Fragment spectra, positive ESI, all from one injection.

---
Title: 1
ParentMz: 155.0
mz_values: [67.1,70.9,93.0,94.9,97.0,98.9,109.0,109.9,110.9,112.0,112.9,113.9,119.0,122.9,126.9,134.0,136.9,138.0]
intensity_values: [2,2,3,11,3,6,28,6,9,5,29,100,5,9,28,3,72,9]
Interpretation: Likely inorganic or metal-containing ion. Confidence 0.65. tR 0.3 min.

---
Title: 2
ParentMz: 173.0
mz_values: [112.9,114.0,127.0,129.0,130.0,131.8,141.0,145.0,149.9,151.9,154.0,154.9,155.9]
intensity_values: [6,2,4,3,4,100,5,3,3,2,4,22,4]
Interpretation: Likely inorganic or metal-containing ion. Confidence 0.65. tR 2.1 min.

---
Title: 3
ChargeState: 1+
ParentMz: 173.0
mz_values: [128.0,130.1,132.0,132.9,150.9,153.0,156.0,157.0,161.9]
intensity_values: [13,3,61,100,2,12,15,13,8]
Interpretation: Likely inorganic or metal-containing ion. Confidence 0.65. tR 1.2 min.

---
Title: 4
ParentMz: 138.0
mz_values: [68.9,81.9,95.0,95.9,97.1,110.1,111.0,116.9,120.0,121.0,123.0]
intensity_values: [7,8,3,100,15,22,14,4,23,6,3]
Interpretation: Likely inorganic or metal-containing ion. Confidence 0.65. tR 1.0 min.

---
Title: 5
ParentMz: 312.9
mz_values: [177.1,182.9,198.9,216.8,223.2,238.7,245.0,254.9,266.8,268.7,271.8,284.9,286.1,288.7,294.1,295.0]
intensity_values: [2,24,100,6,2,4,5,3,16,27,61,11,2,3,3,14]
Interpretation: Likely inorganic or metal-containing ion. Confidence 0.65. tR 1.3 min.

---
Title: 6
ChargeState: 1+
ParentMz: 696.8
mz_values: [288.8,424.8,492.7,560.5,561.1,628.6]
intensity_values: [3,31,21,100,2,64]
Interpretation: Likely inorganic or metal-containing ion. Confidence 0.65. tR 1.4 min.

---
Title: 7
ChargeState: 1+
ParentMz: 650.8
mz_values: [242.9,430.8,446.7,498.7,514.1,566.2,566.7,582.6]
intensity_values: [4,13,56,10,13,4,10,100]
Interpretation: Likely inorganic or metal-containing ion. Confidence 0.65. tR 1.4 min.

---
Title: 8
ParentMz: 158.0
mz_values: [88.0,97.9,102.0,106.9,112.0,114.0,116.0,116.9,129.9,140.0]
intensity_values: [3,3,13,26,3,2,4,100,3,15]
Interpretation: Likely inorganic or metal-containing ion. Confidence 0.65. tR 2.1 min.

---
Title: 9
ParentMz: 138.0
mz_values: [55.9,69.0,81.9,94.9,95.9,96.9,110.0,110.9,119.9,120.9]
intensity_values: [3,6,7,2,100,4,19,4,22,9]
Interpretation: Likely inorganic or metal-containing ion. Confidence 0.65. tR 1.8 min.

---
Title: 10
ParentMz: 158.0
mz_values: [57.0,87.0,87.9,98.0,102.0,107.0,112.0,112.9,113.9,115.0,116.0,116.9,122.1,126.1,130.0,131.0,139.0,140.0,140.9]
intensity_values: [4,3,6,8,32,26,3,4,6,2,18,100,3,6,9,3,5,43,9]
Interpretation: Likely inorganic or metal-containing ion. Confidence 0.65. tR 0.5 min.

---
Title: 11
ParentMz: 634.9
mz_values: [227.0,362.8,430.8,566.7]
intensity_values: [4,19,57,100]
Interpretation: Likely inorganic or metal-containing ion. Confidence 0.65. tR 1.3 min.

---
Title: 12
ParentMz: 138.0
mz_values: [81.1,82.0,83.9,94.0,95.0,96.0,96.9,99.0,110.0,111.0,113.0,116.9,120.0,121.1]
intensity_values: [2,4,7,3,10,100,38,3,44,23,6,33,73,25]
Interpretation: Likely inorganic or metal-containing ion. Confidence 0.65. tR 1.5 min.

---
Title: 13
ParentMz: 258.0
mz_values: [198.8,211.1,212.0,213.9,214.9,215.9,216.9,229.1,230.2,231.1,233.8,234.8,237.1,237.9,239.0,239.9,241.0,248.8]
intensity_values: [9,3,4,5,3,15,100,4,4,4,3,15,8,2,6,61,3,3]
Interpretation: Likely inorganic or metal-containing ion. Confidence 0.65. tR 1.2 min.

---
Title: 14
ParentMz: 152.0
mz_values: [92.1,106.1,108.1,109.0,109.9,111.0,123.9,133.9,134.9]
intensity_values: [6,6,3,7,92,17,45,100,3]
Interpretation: Likely inorganic or metal-containing ion. Confidence 0.65. tR 12.7 min.

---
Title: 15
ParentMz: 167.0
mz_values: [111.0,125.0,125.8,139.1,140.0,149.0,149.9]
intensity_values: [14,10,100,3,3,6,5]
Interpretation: Likely inorganic or metal-containing ion. Confidence 0.65. tR 1.5 min.

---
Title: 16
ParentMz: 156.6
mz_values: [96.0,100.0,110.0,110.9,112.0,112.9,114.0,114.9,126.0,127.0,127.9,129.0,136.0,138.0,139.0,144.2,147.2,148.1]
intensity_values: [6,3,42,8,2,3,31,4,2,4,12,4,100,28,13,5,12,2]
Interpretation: Likely inorganic or metal-containing ion. Confidence 0.65. tR 1.6 min.

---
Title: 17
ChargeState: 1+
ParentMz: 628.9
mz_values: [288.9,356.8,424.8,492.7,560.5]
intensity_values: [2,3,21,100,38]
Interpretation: Likely inorganic or metal-containing ion. Confidence 0.65. tR 1.4 min.

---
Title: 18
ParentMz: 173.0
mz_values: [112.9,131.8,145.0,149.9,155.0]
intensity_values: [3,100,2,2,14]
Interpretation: Likely inorganic or metal-containing ion. Confidence 0.65. tR 0.4 min.

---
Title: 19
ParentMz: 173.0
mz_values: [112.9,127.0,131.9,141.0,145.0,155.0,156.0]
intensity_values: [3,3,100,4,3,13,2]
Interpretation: Likely inorganic or metal-containing ion. Confidence 0.65. tR 0.7 min.

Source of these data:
Study organism: Coral reef sea water
MS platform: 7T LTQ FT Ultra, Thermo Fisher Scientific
Study design: Dissolved organic matter in reef seawater was profiled to test how sponge metabolism changes its composition. Seawater entering (inhalant) and exiting (exhalent) two Caribbean sponge species was compared with off reef seawater.
This injection: treatment: off reef seawater; material: seawater dissolved organic matter extract; method: reverse phase LC, positive ESI, FT-ICR; setting: near-shore hard bottom reef
Dataset: MetaboLights MTBLS281 - GNPS Sponge exhalent seawater contains a unique chemical profile of dissolved organic matter
Keywords: Coral reef sea water
